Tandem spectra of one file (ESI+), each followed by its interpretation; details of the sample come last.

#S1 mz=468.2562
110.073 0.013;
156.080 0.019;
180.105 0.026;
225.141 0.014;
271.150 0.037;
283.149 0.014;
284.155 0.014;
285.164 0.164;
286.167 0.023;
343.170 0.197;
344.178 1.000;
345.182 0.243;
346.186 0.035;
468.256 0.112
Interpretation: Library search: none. Tentative formulas, best first: C24H39NO6P+ 0.10. It comes off at 242 s.

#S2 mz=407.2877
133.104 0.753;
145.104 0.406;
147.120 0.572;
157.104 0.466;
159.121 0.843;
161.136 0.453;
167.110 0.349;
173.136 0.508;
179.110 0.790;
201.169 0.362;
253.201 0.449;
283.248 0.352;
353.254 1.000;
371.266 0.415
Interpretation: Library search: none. No confident formula. Precursor loses 2 H2O to 371.266, 3 H2O to 353.254. It comes off at 259 s.

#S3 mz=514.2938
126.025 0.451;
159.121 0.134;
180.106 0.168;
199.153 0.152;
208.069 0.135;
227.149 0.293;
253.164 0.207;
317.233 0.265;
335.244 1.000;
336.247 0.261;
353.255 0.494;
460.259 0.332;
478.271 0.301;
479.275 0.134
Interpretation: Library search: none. No confident formula. Precursor loses 2 H2O to 478.271, 3 H2O to 460.259. It comes off at 256 s.

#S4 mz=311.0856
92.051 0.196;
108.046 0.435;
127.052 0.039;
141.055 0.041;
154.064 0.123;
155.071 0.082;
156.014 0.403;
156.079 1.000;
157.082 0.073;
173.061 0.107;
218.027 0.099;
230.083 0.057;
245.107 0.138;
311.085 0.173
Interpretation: [M+H]+ of C12H14N4O4S; best candidate, uncertain: Sulfadimethoxine, COc1cc(NS(=O)(=O)c2ccc(N)cc2)nc(OC)n1. Class: Benzene and substituted derivatives. This scan alone may not settle the call. Estimated probability 0.69. It comes off at 242 s.
Peak assignments: 92.051 C6H6N+; 108.046 C6H6NO+; 141.055 C7H9O3+; 155.071 C8H11O3+; 156.014 C6H6NO2S+; 245.107 C12H13N4O2+ (loss of H2O2S); 311.085 C12H15N4O4S+ precursor
Structure candidates for C12H14N4O4S [M+H]+, most likely first: 69% Sulfadimethoxine, COc1cc(NS(=O)(=O)c2ccc(N)cc2)nc(OC)n1; 8% sulphamoprine, COc1cc(OC)nc(NS(=O)(=O)c2ccc(N)cc2)n1; 4% Sulfadoxine, COc1ncnc(NS(=O)(=O)c2ccc(N)cc2)c1OC; 19% other

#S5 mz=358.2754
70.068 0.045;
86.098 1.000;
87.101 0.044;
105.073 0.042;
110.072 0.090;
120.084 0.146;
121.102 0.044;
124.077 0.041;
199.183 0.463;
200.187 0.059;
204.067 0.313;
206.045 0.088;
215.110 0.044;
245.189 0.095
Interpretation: Tentatively Leu-leu-leu, CC(C)CC(N)C(=O)NC(CC(C)C)C(=O)NC(CC(C)C)C(=O)O or a related isomer (C18H35N3O4, [M+H]+). Estimated probability 0.51. It comes off at 219 s.
Peak assignments: 86.098 C5H12N+; 110.072 C5H8N3+; 121.102 C9H13+; 124.077 C7H10NO+; 199.183 C11H23N2O+
Structure candidates for C18H35N3O4 [M+H]+, most likely first: 20% Leu-leu-leu, CC(C)CC(N)C(=O)NC(CC(C)C)C(=O)NC(CC(C)C)C(=O)O; 5% Ile-Ile-Ile, CCC(C)C(N)C(=O)NC(C(=O)NC(C(=O)O)C(C)CC)C(C)CC; 75% other

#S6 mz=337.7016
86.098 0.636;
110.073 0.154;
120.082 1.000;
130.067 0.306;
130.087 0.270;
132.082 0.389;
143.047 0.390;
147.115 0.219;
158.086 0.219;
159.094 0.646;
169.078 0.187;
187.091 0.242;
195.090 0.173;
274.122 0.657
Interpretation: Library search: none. No confident formula. Fragments with one fitting formula: 86.098 C5H12N+. Possible markers: 86.098 (leucine or isoleucine immonium). It comes off at 206 s.

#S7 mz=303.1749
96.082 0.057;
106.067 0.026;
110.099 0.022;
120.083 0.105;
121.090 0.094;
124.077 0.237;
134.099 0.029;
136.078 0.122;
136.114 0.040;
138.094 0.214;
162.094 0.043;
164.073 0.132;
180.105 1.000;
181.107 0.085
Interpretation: Best ion formula, uncertain: C17H23N2O3+. Estimated probability 0.53. It comes off at 216 s.
Peak assignments: 96.082 C6H10N+; 120.083 C8H10N+; 124.077 C7H10NO+; 136.078 C8H10NO+; 136.114 C9H14N+; 138.094 C8H12NO+; 162.094 C10H12NO+; 164.073 C9H10NO2+; 180.105 C10H14NO2+

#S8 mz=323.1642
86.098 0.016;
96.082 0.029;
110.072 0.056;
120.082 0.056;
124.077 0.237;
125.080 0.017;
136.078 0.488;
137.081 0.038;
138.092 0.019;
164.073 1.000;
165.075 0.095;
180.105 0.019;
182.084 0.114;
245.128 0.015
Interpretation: Best ion formula, uncertain: C16H23N2O5+. Estimated probability 0.51. It comes off at 203 s.
Peak assignments: 120.082 C8H10N+; 124.077 C7H10NO+; 136.078 C8H10NO+; 164.073 C9H10NO2+; 182.084 C9H12NO3+

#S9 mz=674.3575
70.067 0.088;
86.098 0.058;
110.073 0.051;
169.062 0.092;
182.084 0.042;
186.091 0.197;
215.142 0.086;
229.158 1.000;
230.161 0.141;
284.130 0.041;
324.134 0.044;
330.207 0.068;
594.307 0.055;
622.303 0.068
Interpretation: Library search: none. No confident formula. Fragments with one fitting formula: 86.098 C5H12N+, 70.067 C4H8N+. It comes off at 214 s.

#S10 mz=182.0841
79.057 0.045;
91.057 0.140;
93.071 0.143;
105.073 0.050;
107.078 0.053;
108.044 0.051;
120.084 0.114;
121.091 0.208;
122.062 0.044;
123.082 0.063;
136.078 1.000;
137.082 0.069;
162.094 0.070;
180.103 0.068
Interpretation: C9H12NO3+; most likely C9H11NO3 as [M+H]+. No structure assigned. This scan alone may not settle the call. Estimated probability 0.89. It comes off at 219 s.
Peak assignments: 79.057 C6H7+; 93.071 C7H9+ (loss of C2H3NO3); 108.044 C6H6NO+ (loss of C3H6O2); 122.062 C7H8NO+ (loss of C2H4O2); 123.082 C8H11O+ (loss of CHNO2); 136.078 C8H10NO+ (loss of CH2O2)

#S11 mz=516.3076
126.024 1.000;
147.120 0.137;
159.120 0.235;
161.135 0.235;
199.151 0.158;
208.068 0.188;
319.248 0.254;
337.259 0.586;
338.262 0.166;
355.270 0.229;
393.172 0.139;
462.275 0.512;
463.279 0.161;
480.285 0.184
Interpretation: Likely taurohyocholic acid, CC(CCC(=O)NCCS(=O)(=O)O)C1CCC2C3C(O)C(O)C4CC(O)CCC4(C)C3CCC12C or a close isomer (C26H45NO7S, [M+H]+). Class: Steroids and steroid derivatives. This scan alone may not settle the call. Estimated probability 0.70. It comes off at 248 s.
Peak assignments: 126.024 C2H8NO3S+; 147.120 C8H19S+; 159.120 C9H19S+; 161.135 C9H21S+; 355.270 C21H39O2S+; 462.275 C26H40NO4S+ (loss of 3 H2O); 480.285 C26H42NO5S+ (loss of 2 H2O)
Structure candidates for C26H45NO7S [M+H]+, most likely first: 25% taurohyocholic acid, CC(CCC(=O)NCCS(=O)(=O)O)C1CCC2C3C(O)C(O)C4CC(O)CCC4(C)C3CCC12C; 7% CC(CCC(=O)NCCS(=O)(=O)O)C1CCC2C3(O)CCC4CC(O)CCC4(C)C3CC(O)C12C; 68% other

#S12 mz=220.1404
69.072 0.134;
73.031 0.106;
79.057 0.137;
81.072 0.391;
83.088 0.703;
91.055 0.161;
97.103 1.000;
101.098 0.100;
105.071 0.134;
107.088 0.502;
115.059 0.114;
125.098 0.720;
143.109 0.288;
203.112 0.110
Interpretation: Best ion formula, uncertain: C10H22NO2S+. This spectrum alone may not be enough to confirm it. Estimated probability 0.51. It comes off at 224 s.
Peak assignments: 69.072 C5H9+; 73.031 C3H5O2+; 81.072 C6H9+; 91.055 C7H7+; 97.103 C7H13+; 101.098 C6H13O+; 105.071 C8H9+; 107.088 C8H11+; 115.059 C6H11S+; 125.098 C8H13O+ (loss of C2H9NOS); 143.109 C8H15O2+ (loss of C2H7NS); 203.112 C10H19O2S+ (loss of NH3)

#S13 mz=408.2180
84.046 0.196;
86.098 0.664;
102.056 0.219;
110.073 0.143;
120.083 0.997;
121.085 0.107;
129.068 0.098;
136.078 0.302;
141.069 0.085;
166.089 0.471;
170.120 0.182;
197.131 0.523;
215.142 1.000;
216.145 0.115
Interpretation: Tentatively Glu-Leu-Phe, CC(C)CC(NC(=O)C(N)CCC(=O)O)C(=O)NC(Cc1ccccc1)C(=O)O or a related isomer (C20H29N3O6, [M+H]+). Class: Polypeptides. Estimated probability 0.59. It comes off at 208 s.
Peak assignments: 84.046 C4H6NO+; 86.098 C5H12N+; 102.056 C4H8NO2+; 110.073 C5H8N3+; 120.083 C8H10N+; 129.068 C5H9N2O2+; 136.078 C8H10NO+; 141.069 C11H9+; 170.120 C9H16NO2+
Structure candidates for C20H29N3O6 [M+H]+, most likely first: 59% Glu-Leu-Phe, CC(C)CC(NC(=O)C(N)CCC(=O)O)C(=O)NC(Cc1ccccc1)C(=O)O; 9% Glu-Ile-Phe, CCC(C)C(NC(=O)C(N)CCC(=O)O)C(=O)NC(Cc1ccccc1)C(=O)O; 32% other

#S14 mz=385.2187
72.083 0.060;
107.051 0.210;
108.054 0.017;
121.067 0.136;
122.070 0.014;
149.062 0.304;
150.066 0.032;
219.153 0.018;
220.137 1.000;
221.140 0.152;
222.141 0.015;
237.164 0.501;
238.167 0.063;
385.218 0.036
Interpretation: Best ion formula, uncertain: C22H29N2O4+. This scan alone may not settle the call. Estimated probability 0.90. It comes off at 230 s.
Peak assignments: 72.083 C4H10N+; 107.051 C7H7O+; 121.067 C8H9O+; 220.137 C13H18NO2+; 385.218 C22H29N2O4+ precursor

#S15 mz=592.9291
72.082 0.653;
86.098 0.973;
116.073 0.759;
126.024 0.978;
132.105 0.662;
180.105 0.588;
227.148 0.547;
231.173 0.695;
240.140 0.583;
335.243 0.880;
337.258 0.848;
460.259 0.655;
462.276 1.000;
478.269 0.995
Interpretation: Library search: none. No confident formula. Fragments with one fitting formula: 86.098 C5H12N+, 72.082 C4H10N+. Possible markers: 86.098 (leucine or isoleucine immonium). It comes off at 234 s.

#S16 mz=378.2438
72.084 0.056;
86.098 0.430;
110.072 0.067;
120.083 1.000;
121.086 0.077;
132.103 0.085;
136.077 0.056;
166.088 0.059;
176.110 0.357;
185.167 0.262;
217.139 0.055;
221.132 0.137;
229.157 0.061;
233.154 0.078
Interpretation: Tentatively Leu-Val-Phe, CC(C)CC(N)C(=O)NC(C(=O)NC(Cc1ccccc1)C(=O)O)C(C)C or a related isomer (C20H31N3O4, [M+H]+). This scan alone may not settle the call. Estimated probability 0.51. It comes off at 213 s.
Peak assignments: 86.098 C5H12N+; 110.072 C5H8N3+; 120.083 C8H10N+; 132.103 C6H14NO2+; 136.077 C8H10NO+; 166.088 C9H12NO2+; 185.167 C10H21N2O+; 221.132 C17H17+; 233.154 C15H21O2+
Structure candidates for C20H31N3O4 [M+H]+, most likely first: 18% Leu-Val-Phe, CC(C)CC(N)C(=O)NC(C(=O)NC(Cc1ccccc1)C(=O)O)C(C)C; 4% Val-Leu-Phe, CC(C)CC(NC(=O)C(N)C(C)C)C(=O)NC(Cc1ccccc1)C(=O)O; 3% Ile-Val-Phe, CCC(C)C(N)C(=O)NC(C(=O)NC(Cc1ccccc1)C(=O)O)C(C)C; 75% other

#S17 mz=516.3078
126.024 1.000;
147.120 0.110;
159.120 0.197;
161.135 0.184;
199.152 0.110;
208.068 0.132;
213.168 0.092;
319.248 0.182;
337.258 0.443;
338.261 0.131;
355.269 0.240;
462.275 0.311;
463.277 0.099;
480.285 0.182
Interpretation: [M+H]+ of C26H45NO7S, probably taurohyocholic acid, CC(CCC(=O)NCCS(=O)(=O)O)C1CCC2C3C(O)C(O)C4CC(O)CCC4(C)C3CCC12C. Class: Steroids and steroid derivatives. Estimated probability 0.74. It comes off at 253 s.
Peak assignments: 126.024 C2H8NO3S+; 147.120 C8H19S+; 159.120 C9H19S+; 161.135 C9H21S+; 199.152 C12H23S+; 213.168 C13H25S+; 355.269 C21H39O2S+; 462.275 C26H40NO4S+ (loss of 3 H2O); 480.285 C26H42NO5S+ (loss of 2 H2O)
Structure candidates for C26H45NO7S [M+H]+, most likely first: 74% taurohyocholic acid, CC(CCC(=O)NCCS(=O)(=O)O)C1CCC2C3C(O)C(O)C4CC(O)CCC4(C)C3CCC12C; 26% other

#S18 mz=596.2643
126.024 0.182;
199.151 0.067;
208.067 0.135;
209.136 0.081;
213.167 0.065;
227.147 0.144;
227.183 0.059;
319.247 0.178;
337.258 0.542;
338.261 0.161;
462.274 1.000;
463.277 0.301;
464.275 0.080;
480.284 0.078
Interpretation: Tentatively 3-Sulfocholyltaurine, CC(CCC(=O)NCCS(=O)(=O)O)C1CCC2C3C(O)CC4CC(OS(=O)(=O)O)CCC4(C)C3CC(O)C12C or a related isomer (C26H45NO10S2, [M+H]+). Class: Steroids and steroid derivatives. This scan alone may not settle the call. Estimated probability 0.52. It comes off at 242 s.
Peak assignments: 126.024 C2H8NO3S+; 208.067 C7H14NO4S+; 464.275 C22H42NO7S+
Structure candidates for C26H45NO10S2 [M+H]+, most likely first: 36% 3-Sulfocholyltaurine, CC(CCC(=O)NCCS(=O)(=O)O)C1CCC2C3C(O)CC4CC(OS(=O)(=O)O)CCC4(C)C3CC(O)C12C; 12% CC(CCC(=O)NCCS(=O)(=O)O)C1CCC2C3C(OS(=O)(=O)O)CC4CC(O)CCC4(C)C3CC(O)C12C; 6% CC(CCC(=O)NCCS(=O)(=O)O)C1CCC2C3C(OS(=O)(=O)O)C(O)C4CC(O)CCC4(C)C3CCC12C; 46% other

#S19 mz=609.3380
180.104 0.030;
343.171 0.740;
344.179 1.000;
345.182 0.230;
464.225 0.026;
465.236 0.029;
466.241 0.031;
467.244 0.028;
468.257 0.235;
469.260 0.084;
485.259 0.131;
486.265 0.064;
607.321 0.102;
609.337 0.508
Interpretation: Best ion formula, uncertain: C33H45N4O7+. Estimated probability 0.59. It comes off at 232 s.
Peak assignments: 343.171 C24H23O2+; 344.179 C22H22N3O+; 485.259 C28H37O7+; 609.337 C33H45N4O7+ precursor

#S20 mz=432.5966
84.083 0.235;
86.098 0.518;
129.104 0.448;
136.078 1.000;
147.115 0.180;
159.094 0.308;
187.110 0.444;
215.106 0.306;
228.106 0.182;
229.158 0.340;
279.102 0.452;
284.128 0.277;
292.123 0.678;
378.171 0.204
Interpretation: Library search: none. No confident formula. Fragments with one fitting formula: 86.098 C5H12N+, 84.083 C5H10N+. Possible markers: 86.098 (leucine or isoleucine immonium), 84.083 (lysine or pipecolate immonium). It comes off at 216 s.

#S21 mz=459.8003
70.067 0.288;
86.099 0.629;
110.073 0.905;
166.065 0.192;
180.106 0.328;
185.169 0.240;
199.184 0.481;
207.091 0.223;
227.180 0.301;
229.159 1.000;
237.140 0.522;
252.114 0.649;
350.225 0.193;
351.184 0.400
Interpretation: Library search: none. No confident formula. Fragments with one fitting formula: 86.099 C5H12N+, 70.067 C4H8N+. Possible markers: 86.099 (leucine or isoleucine immonium), 70.067 (proline immonium). It comes off at 235 s.

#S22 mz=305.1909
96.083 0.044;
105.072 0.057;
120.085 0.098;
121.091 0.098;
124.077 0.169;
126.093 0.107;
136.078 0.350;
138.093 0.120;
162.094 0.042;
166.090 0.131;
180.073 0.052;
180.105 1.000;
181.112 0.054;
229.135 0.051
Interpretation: Best ion formula, uncertain: C17H25N2O3+. This scan alone may not settle the call. Estimated probability 0.57. It comes off at 226 s.
Peak assignments: 96.083 C6H10N+; 124.077 C7H10NO+; 126.093 C7H12NO+; 136.078 C8H10NO+; 138.093 C8H12NO+; 162.094 C10H12NO+; 180.105 C10H14NO2+; 229.135 C14H17N2O+ (loss of C3H8O2)

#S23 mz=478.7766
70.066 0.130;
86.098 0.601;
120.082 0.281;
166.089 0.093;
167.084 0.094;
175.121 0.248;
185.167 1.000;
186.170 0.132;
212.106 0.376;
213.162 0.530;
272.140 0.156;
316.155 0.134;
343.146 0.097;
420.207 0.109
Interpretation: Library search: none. No confident formula. Fragments with one fitting formula: 86.098 C5H12N+, 70.066 C4H8N+. Possible markers: 86.098 (leucine or isoleucine immonium). It comes off at 203 s.

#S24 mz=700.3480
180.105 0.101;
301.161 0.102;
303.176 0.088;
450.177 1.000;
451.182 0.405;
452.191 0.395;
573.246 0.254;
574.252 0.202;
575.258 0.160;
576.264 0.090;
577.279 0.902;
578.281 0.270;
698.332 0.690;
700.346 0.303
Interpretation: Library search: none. Tentative formulas, best first: C34H55NO12P+ 0.28. It comes off at 254 s.

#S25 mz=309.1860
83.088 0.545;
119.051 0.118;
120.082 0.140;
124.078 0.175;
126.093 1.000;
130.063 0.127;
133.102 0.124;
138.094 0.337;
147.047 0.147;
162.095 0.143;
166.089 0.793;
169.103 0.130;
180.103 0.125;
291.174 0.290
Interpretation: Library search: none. Tentative formulas, best first: C13H29N2O4S+ 0.68. Top candidate: [M+H]+ of C13H28N2O4S. Under C13H29N2O4S+: peaks explained: 291.174 C13H27N2O3S+, 180.103 C10H14NO2+, 169.103 C13H13+, 162.095 C7H16NOS+, 147.047 C6H11O2S+, 133.102 C10H13+, 126.093 C7H12NO+, 124.078 C7H10NO+, 120.082 C8H10N+, 119.051 C8H7O+, 83.088 C6H11+. Precursor loses H2O to 291.174. It comes off at 226 s.

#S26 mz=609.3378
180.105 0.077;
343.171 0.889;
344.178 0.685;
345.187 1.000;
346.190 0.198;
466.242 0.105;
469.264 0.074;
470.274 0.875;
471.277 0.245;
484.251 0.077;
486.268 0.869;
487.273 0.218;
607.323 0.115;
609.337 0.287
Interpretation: C33H45N4O7+; most likely C33H44N4O7 as [M+H]+. No structure assigned. This scan alone may not settle the call. Estimated probability 0.77. It comes off at 238 s.
Peak assignments: 180.105 C10H14NO2+; 343.171 C24H23O2+; 344.178 C22H22N3O+; 345.187 C24H25O2+; 466.242 C31H32NO3+; 470.274 C31H36NO3+; 486.268 C31H36NO4+; 609.337 C33H45N4O7+ precursor

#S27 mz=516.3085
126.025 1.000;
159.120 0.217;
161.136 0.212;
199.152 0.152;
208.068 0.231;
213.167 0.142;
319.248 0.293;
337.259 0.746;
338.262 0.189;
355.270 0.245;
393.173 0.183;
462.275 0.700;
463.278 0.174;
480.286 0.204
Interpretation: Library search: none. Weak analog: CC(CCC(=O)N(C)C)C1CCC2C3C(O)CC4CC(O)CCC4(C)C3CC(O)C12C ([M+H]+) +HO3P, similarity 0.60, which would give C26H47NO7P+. No confident formula. Precursor loses 2 H2O to 480.286, 3 H2O to 462.275. It comes off at 248 s.

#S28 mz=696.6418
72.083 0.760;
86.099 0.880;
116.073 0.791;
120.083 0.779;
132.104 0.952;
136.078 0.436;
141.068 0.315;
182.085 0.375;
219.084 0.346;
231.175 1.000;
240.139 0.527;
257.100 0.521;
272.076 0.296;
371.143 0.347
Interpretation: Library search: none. No confident formula. Fragments with one fitting formula: 132.104 C6H14NO2+, 116.073 C5H10NO2+, 72.083 C4H10N+. It comes off at 247 s.

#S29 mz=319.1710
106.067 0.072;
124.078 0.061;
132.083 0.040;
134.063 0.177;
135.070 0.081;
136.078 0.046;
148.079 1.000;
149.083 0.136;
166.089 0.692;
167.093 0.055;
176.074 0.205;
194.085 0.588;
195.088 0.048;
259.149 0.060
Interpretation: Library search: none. Tentative formulas, best first: C14H27N2O4S+ 0.25. Fragments with one fitting formula: 124.078 C7H10NO+. It comes off at 237 s.

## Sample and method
Source: Mus musculus
Acquired on: maXis
Preparation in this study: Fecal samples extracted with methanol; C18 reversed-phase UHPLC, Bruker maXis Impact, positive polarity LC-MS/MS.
Sample: extract: methanol; method: C18 RP-UHPLC, positive mode, maXis Impact; material: feces
Study: SEED Mouse Fecal
Tags: mouse, fecal, SEED
